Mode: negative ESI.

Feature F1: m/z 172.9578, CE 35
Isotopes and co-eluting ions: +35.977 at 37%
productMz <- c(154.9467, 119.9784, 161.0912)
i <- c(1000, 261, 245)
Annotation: Likely inorganic or metal-containing ion. This scan alone may not settle the call. Estimated probability 0.78. RT = 18.8 min

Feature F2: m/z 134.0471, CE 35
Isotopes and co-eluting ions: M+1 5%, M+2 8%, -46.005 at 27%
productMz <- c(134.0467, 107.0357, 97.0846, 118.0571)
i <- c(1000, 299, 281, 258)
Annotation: Tentative composition C5H4N5-. RT = 18.8 min

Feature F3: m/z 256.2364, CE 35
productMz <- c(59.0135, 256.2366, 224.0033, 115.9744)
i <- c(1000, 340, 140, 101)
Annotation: C16H31O2-; most likely C16H32O2 as [M-H]-. No structure assigned. The selected precursor is its M+1 isotope peak. Estimated probability 0.81. RT = 18.8 min

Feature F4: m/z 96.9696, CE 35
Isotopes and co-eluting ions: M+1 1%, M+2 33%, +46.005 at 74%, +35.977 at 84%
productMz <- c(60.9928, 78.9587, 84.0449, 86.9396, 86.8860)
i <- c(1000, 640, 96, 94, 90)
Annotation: The ion is CH2ClO3-. This scan alone may not settle the call. Estimated probability 0.91. RT = 18.9 min.
Peaks: 60.9928 CHO3- (loss of HCl); 78.9587 CClO2- (loss of H2O)

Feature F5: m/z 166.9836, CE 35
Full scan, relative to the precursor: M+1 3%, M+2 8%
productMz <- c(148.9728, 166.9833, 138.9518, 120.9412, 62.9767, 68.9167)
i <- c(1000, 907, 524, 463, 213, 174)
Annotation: Likely inorganic or metal-containing ion. Estimated probability 0.65. RT = 18.9 min

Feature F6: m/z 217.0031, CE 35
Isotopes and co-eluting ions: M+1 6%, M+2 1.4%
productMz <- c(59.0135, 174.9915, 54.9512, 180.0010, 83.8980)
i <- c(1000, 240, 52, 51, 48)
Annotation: Losses from the precursor: C2H2O to 174.9915. No confident formula. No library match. RT = 18.9 min

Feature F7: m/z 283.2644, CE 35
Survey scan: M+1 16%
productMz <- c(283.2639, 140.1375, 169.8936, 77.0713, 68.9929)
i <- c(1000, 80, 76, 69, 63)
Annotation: Tentative composition C18H35O2-. RT = 18.9 min

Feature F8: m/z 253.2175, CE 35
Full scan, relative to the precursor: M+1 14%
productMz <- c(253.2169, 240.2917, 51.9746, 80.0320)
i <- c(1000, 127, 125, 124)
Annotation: Tentative composition C16H29O2-. RT = 18.9 min

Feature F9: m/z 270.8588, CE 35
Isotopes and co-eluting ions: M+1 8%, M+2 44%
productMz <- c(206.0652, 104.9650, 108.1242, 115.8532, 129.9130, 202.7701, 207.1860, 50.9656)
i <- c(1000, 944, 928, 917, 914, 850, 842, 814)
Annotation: Likely inorganic or metal-containing ion. Estimated probability 0.65. RT = 18.9 min

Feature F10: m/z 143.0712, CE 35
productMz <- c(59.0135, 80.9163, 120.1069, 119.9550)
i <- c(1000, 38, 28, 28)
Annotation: C7H11O3-; most likely C7H12O3 as [M-H]-. No structure assigned. Estimated probability 0.78. The spectrum may be mixed. RT = 18.9 min.
Peaks: 59.0135 C2H3O2- (loss of C5H8O)

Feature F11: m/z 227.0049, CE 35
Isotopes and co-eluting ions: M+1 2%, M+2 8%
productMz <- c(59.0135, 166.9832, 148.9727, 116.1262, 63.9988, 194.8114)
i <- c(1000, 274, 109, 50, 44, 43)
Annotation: Losses from the precursor: C2H4O2 to 166.9832. Ranked ion formulas (unconfirmed): C6H11O5S2-, score 0.64; C8H8N2O2PS-, score 0.10. If right, neutral C6H12O5S2, [M-H]-. Assuming C6H11O5S2-: peaks explained: 166.9832 C4H7O3S2-, 148.9727 C4H5O2S2-, 59.0135 C2H3O2-. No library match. RT = 18.9 min

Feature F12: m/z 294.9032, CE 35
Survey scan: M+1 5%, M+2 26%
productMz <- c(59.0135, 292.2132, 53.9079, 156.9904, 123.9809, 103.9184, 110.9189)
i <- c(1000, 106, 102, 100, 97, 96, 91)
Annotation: Likely salt cluster ion: C4H6O8ClK2-. This scan alone may not settle the call. Estimated probability 0.95. RT = 18.9 min

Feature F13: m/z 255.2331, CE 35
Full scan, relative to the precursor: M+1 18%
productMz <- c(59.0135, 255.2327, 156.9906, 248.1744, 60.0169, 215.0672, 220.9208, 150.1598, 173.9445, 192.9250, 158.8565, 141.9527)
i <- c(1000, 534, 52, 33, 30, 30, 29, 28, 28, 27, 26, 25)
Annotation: The ion is C16H31O2-. This scan alone may not settle the call. Estimated probability 0.98. RT = 18.9 min.
Ranked candidates for C16H32O2 [M-H]-: Tetradecyl acetate, CCCCCCCCCCCCCCOC(C)=O, p=0.22; tetradecan-2-yl acetate, CCCCCCCCCCCCC(C)OC(C)=O, p=0.04; tetradecan-6-yl acetate, CCCCCCCCC(CCCCC)OC(C)=O, p=0.03; tetradecan-7-yl acetate, CCCCCCCC(CCCCCC)OC(C)=O, p=0.03; other, p=0.68
Peaks: 59.0135 C2H3O2-; 255.2327 precursor

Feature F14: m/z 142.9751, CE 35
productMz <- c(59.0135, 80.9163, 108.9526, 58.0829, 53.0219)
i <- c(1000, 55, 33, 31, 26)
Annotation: Tentative composition C2H4ClO5-. This ion alone may not settle the call. Estimated probability 0.65. The spectrum may be mixed. RT = 18.9 min

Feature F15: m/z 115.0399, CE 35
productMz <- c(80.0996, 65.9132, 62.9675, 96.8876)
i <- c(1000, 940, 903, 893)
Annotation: Tentative composition C5H7O3-. This scan alone may not settle the call. Some main peaks are unassigned, so the spectrum may be mixed. The spectrum may be mixed. RT = 18.9 min

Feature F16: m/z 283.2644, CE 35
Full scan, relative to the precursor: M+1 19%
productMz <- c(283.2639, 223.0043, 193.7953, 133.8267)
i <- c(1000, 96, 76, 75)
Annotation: Tentative composition C18H35O2-. RT = 19.0 min

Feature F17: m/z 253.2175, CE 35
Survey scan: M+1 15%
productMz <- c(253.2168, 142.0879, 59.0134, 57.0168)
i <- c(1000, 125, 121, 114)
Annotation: Tentative composition C16H29O2-. This scan alone may not settle the call. RT = 19.0 min

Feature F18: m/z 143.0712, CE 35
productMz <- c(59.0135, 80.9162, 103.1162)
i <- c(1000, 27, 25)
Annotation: C7H11O3-; most likely C7H12O3 as [M-H]-. No structure assigned. Estimated probability 0.89. The spectrum may be mixed. RT = 19.0 min.
Peaks: 59.0135 C2H3O2- (loss of C5H8O)

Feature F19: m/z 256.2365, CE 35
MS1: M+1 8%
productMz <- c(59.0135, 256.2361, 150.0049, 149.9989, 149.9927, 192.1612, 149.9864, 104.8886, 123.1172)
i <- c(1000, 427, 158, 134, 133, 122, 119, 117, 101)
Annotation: C16H31O2-; most likely C16H32O2 as [M-H]-. No structure assigned. The selected precursor is its M+1 isotope peak. Estimated probability 0.71. RT = 19.0 min

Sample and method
Organism or sample type: Vibrio cholerae
MS platform: Thermo Fusion Orbitrap
Method: hilic neg
Material: bacterial cells
Strain: N16961 background
Sample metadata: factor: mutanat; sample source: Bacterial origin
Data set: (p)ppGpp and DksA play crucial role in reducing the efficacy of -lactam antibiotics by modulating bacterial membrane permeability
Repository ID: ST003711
